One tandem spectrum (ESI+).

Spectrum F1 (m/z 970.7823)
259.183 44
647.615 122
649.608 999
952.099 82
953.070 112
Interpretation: Tentative composition C63H104NO6+. Confidence 0.68. Observed at 72.8 min.
Fragment ions: 647.615: C46H79O+; 649.608: C42H81O4+

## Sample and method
Sample origin: Homo sapiens
Acquired on: LTQ Orbitrap Velos
Method: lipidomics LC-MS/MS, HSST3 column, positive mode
Treatment: icMERS-CoV infection
Material: primary lung fibroblasts
Time: 0 h
Dataset: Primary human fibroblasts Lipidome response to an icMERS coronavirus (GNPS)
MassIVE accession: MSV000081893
